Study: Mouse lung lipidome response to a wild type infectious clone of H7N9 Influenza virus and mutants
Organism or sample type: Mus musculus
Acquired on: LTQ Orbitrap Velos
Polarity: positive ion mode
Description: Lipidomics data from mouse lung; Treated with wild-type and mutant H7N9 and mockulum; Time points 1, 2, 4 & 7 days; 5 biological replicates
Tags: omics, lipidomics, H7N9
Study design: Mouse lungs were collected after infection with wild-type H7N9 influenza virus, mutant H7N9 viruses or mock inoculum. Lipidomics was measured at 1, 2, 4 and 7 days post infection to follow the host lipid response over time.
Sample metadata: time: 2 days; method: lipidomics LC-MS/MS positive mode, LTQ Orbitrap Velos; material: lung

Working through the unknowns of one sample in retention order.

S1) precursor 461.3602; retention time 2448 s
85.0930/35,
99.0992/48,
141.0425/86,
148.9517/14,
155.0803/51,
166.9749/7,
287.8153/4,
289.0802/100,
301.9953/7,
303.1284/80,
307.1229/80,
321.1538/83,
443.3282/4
Ion formula probably C29H49O4+. This ion alone may not settle the call. Some main peaks are unassigned, so the spectrum may be mixed.

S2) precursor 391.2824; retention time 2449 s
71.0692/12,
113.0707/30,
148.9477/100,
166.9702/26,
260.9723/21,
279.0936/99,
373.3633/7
Ion formula probably C24H39O4+. A better scan would help confirm this. Some main peaks are unassigned, so the spectrum may be mixed.

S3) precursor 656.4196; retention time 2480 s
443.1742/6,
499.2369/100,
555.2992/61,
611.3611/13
Mass differences fit C2H7N to 611.3611. Tentative formulas, best first: C31H62NO13+ (score 0.24, explains 100%).

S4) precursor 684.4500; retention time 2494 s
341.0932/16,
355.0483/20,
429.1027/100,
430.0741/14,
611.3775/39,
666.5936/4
Reads as siloxane background ion. A better scan would help confirm this.

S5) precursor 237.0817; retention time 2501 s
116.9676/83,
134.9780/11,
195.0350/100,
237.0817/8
Reads as calcium adduct ion (CaC8H21O3S+).

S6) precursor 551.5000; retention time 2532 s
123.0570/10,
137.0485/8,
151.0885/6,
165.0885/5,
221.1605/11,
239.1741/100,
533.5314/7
Ion formula C35H67O4+; adduct and structure open. A better scan would help confirm this.

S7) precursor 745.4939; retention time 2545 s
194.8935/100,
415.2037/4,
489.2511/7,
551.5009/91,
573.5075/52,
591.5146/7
Ion formula probably C38H75NaO10P+.
Assigned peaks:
591.5146 C34H71O7+
573.5075 C34H69O6+
551.5009 C35H67O4+

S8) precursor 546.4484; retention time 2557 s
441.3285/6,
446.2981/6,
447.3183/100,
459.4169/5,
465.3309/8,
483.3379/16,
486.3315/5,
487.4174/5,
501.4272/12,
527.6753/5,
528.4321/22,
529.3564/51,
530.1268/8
Ion formula probably C34H60NO4+. Some main peaks are unassigned, so the spectrum may be mixed.

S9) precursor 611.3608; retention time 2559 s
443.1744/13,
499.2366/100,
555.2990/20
Ion formula probably C40H52O3P+.
Assigned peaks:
555.2990 C36H44O3P+
499.2366 C32H36O3P+
443.1744 C28H28O3P+
Ranked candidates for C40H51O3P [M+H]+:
CC(C)(C)c1ccc(OP(Oc2ccc(-c3ccccc3)cc2)Oc2ccc(C(C)(C)C)cc2C(C)(C)C)c(C(C)(C)C)c1 (in silico), p=0.10
other, p=0.90

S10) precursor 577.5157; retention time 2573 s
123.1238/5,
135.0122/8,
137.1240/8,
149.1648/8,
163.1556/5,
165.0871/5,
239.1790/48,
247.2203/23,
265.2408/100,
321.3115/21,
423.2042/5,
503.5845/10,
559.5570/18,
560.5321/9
Ion formula C37H69O4+; adduct and structure open. A better scan would help confirm this.

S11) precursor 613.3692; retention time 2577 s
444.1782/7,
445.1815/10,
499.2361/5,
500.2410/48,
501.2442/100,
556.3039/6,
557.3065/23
Ion formula probably C36H53O8+. This ion alone may not settle the call.
Assigned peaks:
557.3065 C32H45O8+
501.2442 C28H37O8+

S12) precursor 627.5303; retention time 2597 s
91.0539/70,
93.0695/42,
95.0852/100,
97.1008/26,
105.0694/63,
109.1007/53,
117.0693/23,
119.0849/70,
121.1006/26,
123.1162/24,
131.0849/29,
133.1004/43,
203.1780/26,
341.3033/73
Ion formula probably C41H71O4+.
Assigned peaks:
341.3033 C21H41O3+
203.1780 C15H23+
133.1004 C10H13+
131.0849 C10H11+
123.1162 C9H15+
121.1006 C9H13+
119.0849 C9H11+
117.0693 C9H9+
109.1007 C8H13+
105.0694 C8H9+
97.1008 C7H13+
95.0852 C7H11+
93.0695 C7H9+
91.0539 C7H7+

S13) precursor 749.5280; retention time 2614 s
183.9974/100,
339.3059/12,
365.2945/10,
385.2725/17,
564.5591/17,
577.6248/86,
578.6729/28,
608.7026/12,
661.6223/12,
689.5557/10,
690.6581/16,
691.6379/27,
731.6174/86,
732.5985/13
Ion formula probably C40H78O10P+. A better scan would help confirm this. Some main peaks are unassigned, so the spectrum may be mixed.

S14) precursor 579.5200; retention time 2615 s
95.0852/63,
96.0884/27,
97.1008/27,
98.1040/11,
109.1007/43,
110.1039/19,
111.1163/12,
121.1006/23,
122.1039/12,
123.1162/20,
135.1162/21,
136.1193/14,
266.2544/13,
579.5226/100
Small ions: 135.1162 C10H15+, 123.1162 C9H15+, 121.1006 C9H13+, 111.1163 C8H15+, 109.1007 C8H13+, 97.1008 C7H13+, 95.0852 C7H11+.

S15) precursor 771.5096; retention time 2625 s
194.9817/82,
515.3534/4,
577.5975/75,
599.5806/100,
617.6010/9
Ion formula probably C40H77NaO10P+.

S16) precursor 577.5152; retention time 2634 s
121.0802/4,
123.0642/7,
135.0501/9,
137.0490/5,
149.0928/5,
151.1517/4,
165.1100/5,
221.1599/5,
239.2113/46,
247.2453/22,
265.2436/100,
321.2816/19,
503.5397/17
Ion formula C37H69O4+; adduct and structure open. A better scan would help confirm this. Some main peaks are unassigned, so the spectrum may be mixed.

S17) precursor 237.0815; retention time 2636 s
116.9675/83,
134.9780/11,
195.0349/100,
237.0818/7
Reads as calcium adduct ion (CaC8H21O3S+).

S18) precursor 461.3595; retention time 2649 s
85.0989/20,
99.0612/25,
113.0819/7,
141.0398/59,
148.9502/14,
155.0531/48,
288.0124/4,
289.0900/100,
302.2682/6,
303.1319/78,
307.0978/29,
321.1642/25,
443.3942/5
Ion formula C29H49O4+; adduct and structure open. A better scan would help confirm this. Some main peaks are unassigned, so the spectrum may be mixed.

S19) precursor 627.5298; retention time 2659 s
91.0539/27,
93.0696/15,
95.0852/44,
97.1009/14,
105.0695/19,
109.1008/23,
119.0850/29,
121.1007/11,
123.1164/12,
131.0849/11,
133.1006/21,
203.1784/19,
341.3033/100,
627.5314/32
Ion formula probably C41H71O4+.
Assigned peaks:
627.5314 precursor
341.3033 C21H41O3+
203.1784 C15H23+
133.1006 C10H13+
131.0849 C10H11+
123.1164 C9H15+
121.1007 C9H13+
119.0850 C9H11+
109.1008 C8H13+
105.0695 C8H9+
97.1009 C7H13+
95.0852 C7H11+
93.0696 C7H9+
91.0539 C7H7+

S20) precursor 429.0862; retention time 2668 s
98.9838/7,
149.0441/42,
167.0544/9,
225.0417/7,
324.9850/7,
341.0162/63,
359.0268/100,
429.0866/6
Reads as siloxane background ion.

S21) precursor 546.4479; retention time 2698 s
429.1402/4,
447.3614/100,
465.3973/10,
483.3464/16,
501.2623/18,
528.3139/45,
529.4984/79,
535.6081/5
Ion formula probably C34H60NO4+. Some main peaks are unassigned, so the spectrum may be mixed.

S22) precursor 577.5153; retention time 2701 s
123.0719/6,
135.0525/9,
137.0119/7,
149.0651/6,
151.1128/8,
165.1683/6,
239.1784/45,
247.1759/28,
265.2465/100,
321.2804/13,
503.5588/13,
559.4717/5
Ion formula probably C37H69O4+.

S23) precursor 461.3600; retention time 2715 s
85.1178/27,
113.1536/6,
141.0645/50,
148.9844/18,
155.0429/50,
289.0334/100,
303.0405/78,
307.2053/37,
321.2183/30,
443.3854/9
Ion formula probably C29H49O4+. This ion alone may not settle the call. Some main peaks are unassigned, so the spectrum may be mixed.

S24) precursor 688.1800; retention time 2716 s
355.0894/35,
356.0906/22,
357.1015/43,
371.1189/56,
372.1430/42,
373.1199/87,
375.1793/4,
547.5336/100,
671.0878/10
Reads as siloxane background ion. A better scan would help confirm this.

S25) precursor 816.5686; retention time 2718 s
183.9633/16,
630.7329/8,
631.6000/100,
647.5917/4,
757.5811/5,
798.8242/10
A weak lead: PS 38:2, C44H82NO10P, [M+H]+. A better scan would help confirm this.
Assigned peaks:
647.5917 C42H79O4+
631.6000 C42H79O3+
183.9633 C2H3NO7P+

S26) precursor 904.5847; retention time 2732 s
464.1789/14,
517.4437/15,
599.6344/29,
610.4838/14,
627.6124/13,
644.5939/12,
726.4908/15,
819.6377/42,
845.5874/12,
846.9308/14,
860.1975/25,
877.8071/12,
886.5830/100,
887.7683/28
Ion formula probably C47H87NO13P+. A better scan would help confirm this.

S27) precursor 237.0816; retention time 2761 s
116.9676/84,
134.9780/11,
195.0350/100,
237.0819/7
Reads as calcium adduct ion (CaC8H21O3S+).

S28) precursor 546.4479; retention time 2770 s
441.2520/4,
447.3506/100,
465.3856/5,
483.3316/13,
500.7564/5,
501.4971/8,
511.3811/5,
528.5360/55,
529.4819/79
Ion formula probably C34H60NO4+. Some main peaks are unassigned, so the spectrum may be mixed.

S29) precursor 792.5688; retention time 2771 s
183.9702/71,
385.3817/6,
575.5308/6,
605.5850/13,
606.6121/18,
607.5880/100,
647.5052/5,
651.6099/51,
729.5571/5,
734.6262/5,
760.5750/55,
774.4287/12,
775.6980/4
A weak lead: PS 36:0, C42H82NO10P, [M+H]+.
